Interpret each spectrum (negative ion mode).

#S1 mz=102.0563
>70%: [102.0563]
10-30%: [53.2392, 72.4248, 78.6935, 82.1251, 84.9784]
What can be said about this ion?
Ion formula probably C4H8NO2-. May be an in-source fragment. Retention 53.6 min. Energy setting: 37.

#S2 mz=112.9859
>70%: [68.9960 [CF3- loss of CO2]]
<10%: [72.0658, 81.0841, 110.4287]
Best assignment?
[M-H]- of C2HF3O2; best candidate, uncertain: Trifluoroacetic acid, O=C(O)C(F)(F)F. Class: Carboxylic acids and derivatives. Estimated probability 0.65. Retention 53.6 min. Energy setting: 37.
Chance of each structure for C2HF3O2 [M-H]-: Trifluoroacetic acid, O=C(O)C(F)(F)F (0.65); 2,2-difluoro-2-hydroxyacetyl fluoride, O=C(F)C(O)(F)F (0.10); 3,3,4-trifluorodioxetane, FC1OOC1(F)F (0.04); other (0.21)

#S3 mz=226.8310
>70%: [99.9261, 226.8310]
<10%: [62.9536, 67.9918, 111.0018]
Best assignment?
Likely inorganic or metal-containing ion. Estimated probability 0.65. Retention 53.6 min. Energy setting: 37.

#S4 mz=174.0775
>70%: [102.0564 [C4H8NO2- loss of C3H4O2], 103.0597]
<10%: [54.8433, 58.3105, 129.7499]
What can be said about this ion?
Likely formula C7H13NO4 ([M-H]-, ion C7H12NO4-). Class: Carboxylic acids and derivatives. Estimated probability 0.94. Retention 53.7 min. Energy setting: 37.
Chance of each structure for C7H13NO4 [M-H]-: Spermidic acid, O=C(O)CCCNCCC(=O)O (0.18); 2-[[(1R)-1-carboxyethyl]amino]butanoic acid, CCC(NC(C)C(=O)O)C(=O)O (0.04); CC(O)C(=O)NCCCC(=O)O (in silico) (0.04); other (0.74)

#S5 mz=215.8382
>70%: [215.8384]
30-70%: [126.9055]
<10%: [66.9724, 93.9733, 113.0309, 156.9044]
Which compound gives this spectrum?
Likely inorganic or metal-containing ion. Estimated probability 0.65. Retention 53.7 min. Energy setting: 37.

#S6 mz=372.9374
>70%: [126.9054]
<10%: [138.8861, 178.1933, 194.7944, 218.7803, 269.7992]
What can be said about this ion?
Likely inorganic or metal-containing ion. Estimated probability 0.65. Retention 53.8 min. Energy setting: 37.

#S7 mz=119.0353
>70%: [72.9933 [C2HO3- loss of C2H6O], 75.0090 [C2H3O3- loss of C2H4O]]
30-70%: [119.0350 [precursor]]
10-30%: [54.7845, 72.4115]
What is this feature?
The ion is C4H7O4-. Estimated probability 1.00. Retention 53.9 min. Energy setting: 37.

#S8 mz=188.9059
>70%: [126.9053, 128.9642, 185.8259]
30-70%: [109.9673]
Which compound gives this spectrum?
Likely inorganic or metal-containing ion. Estimated probability 0.65. Retention 53.9 min. Energy setting: 37.

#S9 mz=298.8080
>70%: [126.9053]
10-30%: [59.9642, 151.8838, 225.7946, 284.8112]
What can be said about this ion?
Likely inorganic or metal-containing ion. Estimated probability 0.65. Retention 53.9 min. Energy setting: 37.

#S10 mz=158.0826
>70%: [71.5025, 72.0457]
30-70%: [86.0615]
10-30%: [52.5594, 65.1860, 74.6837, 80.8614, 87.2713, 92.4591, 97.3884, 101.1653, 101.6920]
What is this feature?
Likely formula C7H13NO3 ([M-H]-, ion C7H12NO3-). Some main peaks are unassigned, so the spectrum may be mixed. Retention 54.0 min. Energy setting: 37.

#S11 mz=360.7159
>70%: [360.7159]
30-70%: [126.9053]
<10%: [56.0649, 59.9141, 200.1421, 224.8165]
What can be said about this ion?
Likely inorganic or metal-containing ion. Estimated probability 0.65. Retention 54.0 min. Energy setting: 37.

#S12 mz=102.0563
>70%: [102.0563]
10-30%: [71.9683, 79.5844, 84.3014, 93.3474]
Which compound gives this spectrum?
Ion formula probably C4H8NO2-. May be an in-source fragment. Retention 54.0 min. Energy setting: 37.

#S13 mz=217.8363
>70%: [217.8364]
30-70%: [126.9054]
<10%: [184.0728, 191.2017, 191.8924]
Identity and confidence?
Likely inorganic or metal-containing ion. Estimated probability 0.65. Retention 54.0 min. Energy setting: 37.

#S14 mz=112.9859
>70%: [68.9959 [CH2NaO2- loss of CO2]]
<10%: [70.1216, 75.6087]
Annotation?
Ion formula probably C2H2NaO4-. Another ion of the same compound would help confirm this. Estimated probability 0.74. Retention 54.0 min. Energy setting: 37.

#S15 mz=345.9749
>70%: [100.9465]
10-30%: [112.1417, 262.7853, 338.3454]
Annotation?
Likely inorganic or metal-containing ion. Estimated probability 0.65. Retention 54.1 min. Energy setting: 37.

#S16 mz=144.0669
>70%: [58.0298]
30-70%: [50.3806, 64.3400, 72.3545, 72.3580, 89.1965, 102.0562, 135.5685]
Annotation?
[M-H]- of C6H11NO3; best candidate, uncertain: 4-acetamidobutanoate, CC(=O)NCCCC(=O)O. Some main peaks are unassigned, so the spectrum may be mixed. Retention 54.1 min. Energy setting: 37.

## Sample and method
Organism or sample type: Mus musculus
MS platform: Thermo Q Exactive Plus Orbitrap
Study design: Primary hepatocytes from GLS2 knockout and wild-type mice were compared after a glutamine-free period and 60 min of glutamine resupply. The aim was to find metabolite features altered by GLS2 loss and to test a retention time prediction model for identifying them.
Preparation in this study: Hepatocytes extracted on dry ice with 80:20 methanol:water, dried, reconstituted in acetonitrile:methanol:water; mixed mode HILICpak VT50 2D column, Q Exactive Plus, negative ESI, full MS 65-975 m/z.
Material: primary hepatocytes
Time: 60 min after glutamine
Genotype: wild type
Treatment: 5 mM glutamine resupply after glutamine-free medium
Project: GLS2KO vs WT mouse hepatocytes
Repository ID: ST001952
